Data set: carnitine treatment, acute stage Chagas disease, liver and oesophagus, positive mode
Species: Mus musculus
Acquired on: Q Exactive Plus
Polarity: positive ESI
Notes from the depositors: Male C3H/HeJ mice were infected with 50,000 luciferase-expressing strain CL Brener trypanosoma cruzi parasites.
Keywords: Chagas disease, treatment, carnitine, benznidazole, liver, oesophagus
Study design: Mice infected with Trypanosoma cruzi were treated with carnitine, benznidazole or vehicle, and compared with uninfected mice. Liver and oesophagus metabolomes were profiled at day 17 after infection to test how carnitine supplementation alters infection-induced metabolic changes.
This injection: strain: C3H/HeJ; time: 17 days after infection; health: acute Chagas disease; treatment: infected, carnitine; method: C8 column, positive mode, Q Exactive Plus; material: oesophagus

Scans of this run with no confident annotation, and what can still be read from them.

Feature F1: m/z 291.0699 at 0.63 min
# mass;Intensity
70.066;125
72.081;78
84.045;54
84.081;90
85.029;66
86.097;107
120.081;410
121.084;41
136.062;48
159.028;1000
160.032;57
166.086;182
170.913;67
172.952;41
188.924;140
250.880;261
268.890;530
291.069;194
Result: Tentatively Inosine, O=c1nc[nH]c2c1ncn2C1OC(CO)C(O)C1O or a related isomer (C10H12N4O5, [M+Na]+).
Chance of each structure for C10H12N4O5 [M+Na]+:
Inosine, O=c1nc[nH]c2c1ncn2C1OC(CO)C(O)C1O: 35%
O=C1N=CN=C2C1C=NN2C1OC(CO)C(O)C1O: 4%
2-(hydroxymethyl)-5-(7H-purin-6-yloxy)oxolane-3,4-diol, OCC1OC(Oc2ncnc3nc[nH]c23)C(O)C1O: 3%
something else: 58%
Fragment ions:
m/z 70.066 C4H8N+
m/z 72.081 C4H10N+
m/z 84.045 C4H6NO+
m/z 84.081 C5H10N+
m/z 85.029 C4H5O2+
m/z 120.081 C8H10N+ (C2H2N3NaO5 lost)
m/z 159.028 C5H4N4NaO+ (C5H8O4 lost)
m/z 166.086 C9H12NO2+ (CN3NaO3 lost)
m/z 291.069 C10H12N4NaO5+ (precursor)

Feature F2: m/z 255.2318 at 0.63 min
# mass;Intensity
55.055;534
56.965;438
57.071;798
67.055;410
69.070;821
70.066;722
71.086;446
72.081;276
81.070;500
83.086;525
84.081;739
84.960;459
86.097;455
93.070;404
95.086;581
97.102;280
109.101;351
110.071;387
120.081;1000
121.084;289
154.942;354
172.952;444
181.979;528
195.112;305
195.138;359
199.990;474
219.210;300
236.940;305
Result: By mass alone: 109.101 C8H13+, 97.102 C7H13+, 95.086 C7H11+, 83.086 C6H11+, 81.070 C6H9+, 71.086 C5H11+, 69.070 C5H9+, 67.055 C5H7+, 57.071 C4H9+, 55.055 C4H7+. No formula scored well. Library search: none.

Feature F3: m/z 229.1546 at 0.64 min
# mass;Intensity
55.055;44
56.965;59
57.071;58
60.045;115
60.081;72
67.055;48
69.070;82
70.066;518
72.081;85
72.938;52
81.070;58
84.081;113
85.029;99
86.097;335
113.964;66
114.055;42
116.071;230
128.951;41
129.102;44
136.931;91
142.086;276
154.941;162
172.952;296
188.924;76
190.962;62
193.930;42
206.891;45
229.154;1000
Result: Ion C11H21N2O3+, likely [M+H]+ of C11H20N2O3; structure open. A better scan would help confirm this.
Chance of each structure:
isoproterenol, CC(C)NCC(O)c1ccc(O)c(O)c1 as [M+NH4]+: 14%
Tmap, CC(C(=O)N1CCCC1C(=O)[O-])[N+](C)(C)C as [M]+: 4%
Leucylproline, CC(C)CC(N)C(=O)N1CCCC1C(=O)O as [M+H]+: 4%
something else: 78%
Fragment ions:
m/z 55.055 C4H7+ (C7H14N2O3 lost)
m/z 57.071 C4H9+ (C7H12N2O3 lost)
m/z 60.045 C2H6NO+ (C9H15NO2 lost)
m/z 60.081 C3H10N+ (C8H11NO3 lost)
m/z 67.055 C5H7+ (C6H14N2O3 lost)
m/z 69.070 C5H9+ (C6H12N2O3 lost)
m/z 70.066 C4H8N+ (C7H13NO3 lost)
m/z 72.081 C4H10N+ (C7H11NO3 lost)
m/z 81.070 C6H9+ (C5H12N2O3 lost)
m/z 84.081 C5H10N+ (C6H11NO3 lost)
m/z 85.029 C4H5O2+ (C7H16N2O lost)
m/z 86.097 C5H12N+ (C6H9NO3 lost)
m/z 114.055 C5H8NO2+ (C6H13NO lost)
m/z 116.071 C5H10NO2+ (C6H11NO lost)
m/z 129.102 C6H13N2O+ (C5H8O2 lost)
m/z 142.086 C7H12NO2+ (C4H9NO lost)
m/z 229.154 C11H21N2O3+ (precursor)

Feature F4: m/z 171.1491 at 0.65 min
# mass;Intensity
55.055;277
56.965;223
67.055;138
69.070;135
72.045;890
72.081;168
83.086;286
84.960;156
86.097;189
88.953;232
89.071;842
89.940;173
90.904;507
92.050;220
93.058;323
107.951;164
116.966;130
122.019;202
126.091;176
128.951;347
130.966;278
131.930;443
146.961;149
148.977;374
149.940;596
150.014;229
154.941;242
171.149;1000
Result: Best ion formula, uncertain: C9H19N2O+.

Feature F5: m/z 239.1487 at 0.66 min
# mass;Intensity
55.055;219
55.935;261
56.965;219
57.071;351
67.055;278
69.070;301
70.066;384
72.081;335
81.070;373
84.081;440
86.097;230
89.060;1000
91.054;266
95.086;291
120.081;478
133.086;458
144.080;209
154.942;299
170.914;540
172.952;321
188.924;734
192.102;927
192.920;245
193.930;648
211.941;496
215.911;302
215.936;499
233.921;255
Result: By mass alone: 120.081 C8H10N+, 89.060 C4H9O2+, 86.097 C5H12N+, 84.081 C5H10N+, 81.070 C6H9+, 72.081 C4H10N+, 70.066 C4H8N+, 69.070 C5H9+, 67.055 C5H7+, 57.071 C4H9+, 55.055 C4H7+. Often a marker: 120.081 (phenylalanine immonium), 89.060 (polyethylene glycol unit), 86.097 (leucine or isoleucine immonium); isomers are possible. No formula scored well. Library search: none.

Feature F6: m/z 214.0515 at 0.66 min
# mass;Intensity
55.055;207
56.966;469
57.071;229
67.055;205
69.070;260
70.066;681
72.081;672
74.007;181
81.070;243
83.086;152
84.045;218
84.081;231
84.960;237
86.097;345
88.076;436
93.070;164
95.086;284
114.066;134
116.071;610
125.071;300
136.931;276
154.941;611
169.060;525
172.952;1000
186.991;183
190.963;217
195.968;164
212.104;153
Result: By mass alone: 116.071 C5H10NO2+. No formula scored well. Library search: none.

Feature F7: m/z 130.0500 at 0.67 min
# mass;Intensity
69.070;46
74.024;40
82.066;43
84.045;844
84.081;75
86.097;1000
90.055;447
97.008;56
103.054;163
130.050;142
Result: Ion formula C5H8NO3+; adduct and structure open. Likely class: Carboxylic acids and derivatives.
Fragment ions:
m/z 74.024 C2H4NO2+ (C3H4O lost)
m/z 84.045 C4H6NO+ (CH2O2 lost)
m/z 130.050 C5H8NO3+ (precursor)

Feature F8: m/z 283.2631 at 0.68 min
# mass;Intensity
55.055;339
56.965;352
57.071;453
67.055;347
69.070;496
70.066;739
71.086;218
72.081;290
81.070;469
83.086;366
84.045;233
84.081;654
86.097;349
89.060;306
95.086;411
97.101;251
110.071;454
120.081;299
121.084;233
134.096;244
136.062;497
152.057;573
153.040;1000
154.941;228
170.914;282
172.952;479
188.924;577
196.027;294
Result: By mass alone: 97.101 C7H13+, 95.086 C7H11+, 89.060 C4H9O2+, 83.086 C6H11+, 81.070 C6H9+, 72.081 C4H10N+, 71.086 C5H11+, 70.066 C4H8N+, 69.070 C5H9+, 67.055 C5H7+, 57.071 C4H9+, 55.055 C4H7+. Often a marker: 89.060 (polyethylene glycol unit), 70.066 (proline immonium); isomers are possible. No formula scored well. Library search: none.

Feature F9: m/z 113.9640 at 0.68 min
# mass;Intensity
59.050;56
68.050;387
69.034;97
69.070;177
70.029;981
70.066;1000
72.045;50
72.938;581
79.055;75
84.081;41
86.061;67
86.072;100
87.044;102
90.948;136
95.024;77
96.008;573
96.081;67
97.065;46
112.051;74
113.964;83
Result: Likely iron adduct ion: FeC2H4NO+. A better scan would help confirm this.

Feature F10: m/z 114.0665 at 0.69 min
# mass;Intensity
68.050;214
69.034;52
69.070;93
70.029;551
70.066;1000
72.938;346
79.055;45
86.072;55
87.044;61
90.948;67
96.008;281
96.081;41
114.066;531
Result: Best ion formula, uncertain: C4H8N3O+.

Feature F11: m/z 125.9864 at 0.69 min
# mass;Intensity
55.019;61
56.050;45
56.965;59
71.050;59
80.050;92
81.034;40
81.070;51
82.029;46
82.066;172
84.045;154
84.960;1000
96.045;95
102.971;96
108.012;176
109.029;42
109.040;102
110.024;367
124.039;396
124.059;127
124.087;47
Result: No formula scored well. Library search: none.

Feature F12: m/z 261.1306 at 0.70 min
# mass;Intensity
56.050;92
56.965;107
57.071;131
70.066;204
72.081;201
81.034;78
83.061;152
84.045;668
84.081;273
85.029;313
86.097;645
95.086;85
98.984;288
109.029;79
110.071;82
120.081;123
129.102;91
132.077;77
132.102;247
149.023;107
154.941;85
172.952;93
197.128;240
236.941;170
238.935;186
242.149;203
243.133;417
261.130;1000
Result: By mass alone: 120.081 C8H10N+, 110.071 C5H8N3+, 95.086 C7H11+, 86.097 C5H12N+, 84.081 C5H10N+, 84.045 C4H6NO+, 83.061 C4H7N2+, 81.034 C5H5O+, 57.071 C4H9+, 56.050 C3H6N+. Often a marker: 120.081 (phenylalanine immonium), 86.097 (leucine or isoleucine immonium), 84.081 (lysine or pipecolate immonium); isomers are possible. No formula scored well. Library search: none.

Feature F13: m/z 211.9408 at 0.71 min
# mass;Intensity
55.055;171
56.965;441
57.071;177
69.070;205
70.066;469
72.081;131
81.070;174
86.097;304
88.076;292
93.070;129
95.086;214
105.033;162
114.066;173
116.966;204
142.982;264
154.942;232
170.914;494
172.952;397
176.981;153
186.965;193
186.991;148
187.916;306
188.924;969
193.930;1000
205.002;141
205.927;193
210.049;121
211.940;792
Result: Neutral losses: H2O to 193.930. No formula scored well. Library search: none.

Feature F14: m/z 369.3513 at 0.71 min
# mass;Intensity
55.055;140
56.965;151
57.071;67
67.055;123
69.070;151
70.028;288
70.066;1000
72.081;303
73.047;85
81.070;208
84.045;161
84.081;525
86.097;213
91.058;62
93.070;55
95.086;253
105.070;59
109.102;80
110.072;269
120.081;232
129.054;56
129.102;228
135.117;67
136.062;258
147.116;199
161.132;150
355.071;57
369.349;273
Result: By mass alone: 161.132 C12H17+, 147.116 C11H15+, 135.117 C10H15+, 120.081 C8H10N+, 109.102 C8H13+, 105.070 C8H9+, 95.086 C7H11+, 93.070 C7H9+, 86.097 C5H12N+, 84.081 C5H10N+, 84.045 C4H6NO+, 81.070 C6H9+, 72.081 C4H10N+, 70.066 C4H8N+, 70.028 C3H4NO+, 69.070 C5H9+, 67.055 C5H7+, 57.071 C4H9+, 55.055 C4H7+. Often a marker: 120.081 (phenylalanine immonium), 86.097 (leucine or isoleucine immonium), 84.081 (lysine or pipecolate immonium); isomers are possible. No formula scored well. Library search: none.

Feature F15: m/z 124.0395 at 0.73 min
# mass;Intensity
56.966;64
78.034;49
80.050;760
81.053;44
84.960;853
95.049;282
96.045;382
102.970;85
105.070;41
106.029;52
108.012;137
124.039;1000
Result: Tentatively nicotinic acid, O=C(O)c1cccnc1 (C6H5NO2, [M+H]+).

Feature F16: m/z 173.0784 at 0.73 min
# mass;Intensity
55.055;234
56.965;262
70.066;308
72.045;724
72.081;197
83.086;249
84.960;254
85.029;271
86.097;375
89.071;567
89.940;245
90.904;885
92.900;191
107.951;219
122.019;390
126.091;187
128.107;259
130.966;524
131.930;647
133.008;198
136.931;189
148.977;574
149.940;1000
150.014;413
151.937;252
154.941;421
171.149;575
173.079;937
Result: By mass alone: 70.066 C4H8N+. Often a marker: 70.066 (proline immonium); isomers are possible. No formula scored well. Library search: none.

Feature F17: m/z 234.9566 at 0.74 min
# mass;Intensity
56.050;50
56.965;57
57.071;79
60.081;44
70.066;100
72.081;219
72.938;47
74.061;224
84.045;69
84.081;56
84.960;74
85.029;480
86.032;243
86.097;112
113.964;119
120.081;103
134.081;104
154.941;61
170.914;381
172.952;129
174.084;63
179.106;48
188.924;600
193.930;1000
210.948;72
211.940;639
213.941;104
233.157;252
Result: Reads as inorganic or metal-containing ion. A better scan would help confirm this.

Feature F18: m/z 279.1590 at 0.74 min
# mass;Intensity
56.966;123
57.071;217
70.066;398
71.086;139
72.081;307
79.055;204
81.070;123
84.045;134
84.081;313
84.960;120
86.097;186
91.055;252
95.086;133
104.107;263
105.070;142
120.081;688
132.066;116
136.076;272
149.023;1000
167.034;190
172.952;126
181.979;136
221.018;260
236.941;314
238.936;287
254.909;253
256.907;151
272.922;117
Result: By mass alone: 120.081 C8H10N+, 105.070 C8H9+, 104.107 C5H14NO+, 95.086 C7H11+, 91.055 C7H7+, 86.097 C5H12N+, 84.081 C5H10N+, 84.045 C4H6NO+, 81.070 C6H9+, 79.055 C6H7+, 72.081 C4H10N+, 71.086 C5H11+, 70.066 C4H8N+, 57.071 C4H9+. Often a marker: 120.081 (phenylalanine immonium), 104.107 (choline), 91.055 (benzyl or tropylium); isomers are possible. No formula scored well. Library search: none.

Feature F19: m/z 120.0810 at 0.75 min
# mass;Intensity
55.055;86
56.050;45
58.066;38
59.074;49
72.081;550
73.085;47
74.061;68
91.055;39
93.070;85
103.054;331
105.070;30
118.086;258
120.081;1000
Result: Ion formula C8H10N+; adduct and structure open.
